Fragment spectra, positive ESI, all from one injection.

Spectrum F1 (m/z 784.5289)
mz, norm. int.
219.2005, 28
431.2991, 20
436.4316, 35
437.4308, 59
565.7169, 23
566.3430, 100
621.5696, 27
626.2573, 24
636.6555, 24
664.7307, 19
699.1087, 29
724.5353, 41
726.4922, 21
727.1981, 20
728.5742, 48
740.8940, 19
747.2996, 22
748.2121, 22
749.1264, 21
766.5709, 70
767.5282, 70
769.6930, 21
Ion formula probably C48H70N3O6+. This ion alone may not settle the call. RT 857 s.

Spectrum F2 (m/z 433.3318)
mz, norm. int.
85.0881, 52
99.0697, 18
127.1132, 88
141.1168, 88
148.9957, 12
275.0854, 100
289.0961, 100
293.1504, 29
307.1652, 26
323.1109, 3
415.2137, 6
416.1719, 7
Ion formula probably C27H45O4+. This scan alone may not settle the call. Some main peaks are unassigned, so the spectrum may be mixed. RT 861 s.

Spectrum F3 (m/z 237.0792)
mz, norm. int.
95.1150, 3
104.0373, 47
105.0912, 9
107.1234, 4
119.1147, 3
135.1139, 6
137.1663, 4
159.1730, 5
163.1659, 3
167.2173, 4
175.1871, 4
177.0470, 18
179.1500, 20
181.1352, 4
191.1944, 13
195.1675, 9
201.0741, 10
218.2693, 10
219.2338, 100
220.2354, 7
Fragments with one fitting formula: 105.0912 C5H13O2+. RT 862 s.

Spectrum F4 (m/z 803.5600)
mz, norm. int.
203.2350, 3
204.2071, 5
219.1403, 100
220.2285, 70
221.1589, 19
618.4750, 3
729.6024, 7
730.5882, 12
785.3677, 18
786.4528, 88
Ion formula probably C48H73N4O6+. The selected precursor is its M+2 isotope peak. RT 865 s.

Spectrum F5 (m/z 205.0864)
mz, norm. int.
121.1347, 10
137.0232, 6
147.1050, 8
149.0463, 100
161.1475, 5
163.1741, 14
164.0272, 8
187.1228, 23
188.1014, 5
Ion formula probably C12H13O3+. This scan alone may not settle the call. Some main peaks are unassigned, so the spectrum may be mixed. RT 871 s.

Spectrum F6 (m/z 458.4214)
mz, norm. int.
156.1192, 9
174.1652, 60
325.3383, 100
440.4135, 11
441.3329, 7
Ion formula probably C27H56NO4+. This scan alone may not settle the call. RT 874 s.

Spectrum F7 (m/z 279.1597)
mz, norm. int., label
149.0237, 100, C8H5O3+ (C8H18O lost)
279.1574, 5, precursor
Ion C16H23O4+, likely [M+H]+ of C16H22O4; structure open. Estimated probability 0.87. RT 877 s.
Candidates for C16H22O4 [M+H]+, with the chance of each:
Diisobutyl phthalate, CC(C)COC(=O)c1ccccc1C(=O)OCC(C)C (0.21)
Octyl hydrogen phthalate, CCCCCCCCOC(=O)c1ccccc1C(=O)O (0.06)
Dibutyl phthalate, CCCCOC(=O)c1ccccc1C(=O)OCCCC (0.06)
something else (0.67)

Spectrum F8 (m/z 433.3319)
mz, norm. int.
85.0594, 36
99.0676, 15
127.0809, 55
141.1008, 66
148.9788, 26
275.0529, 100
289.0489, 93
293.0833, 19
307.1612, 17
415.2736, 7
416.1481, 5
Ion formula probably C27H45O4+. This scan alone may not settle the call. Some main peaks are unassigned, so the spectrum may be mixed. RT 895 s.

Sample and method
Organism or sample type: Homo sapiens
Mass spectrometer: LTQ Velos ETD
Preparation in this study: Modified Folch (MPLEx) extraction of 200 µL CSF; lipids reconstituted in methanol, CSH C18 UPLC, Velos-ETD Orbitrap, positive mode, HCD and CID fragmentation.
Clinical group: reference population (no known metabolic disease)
Method: lipidomics LC-MS/MS positive mode
Material: cerebrospinal fluid
Project: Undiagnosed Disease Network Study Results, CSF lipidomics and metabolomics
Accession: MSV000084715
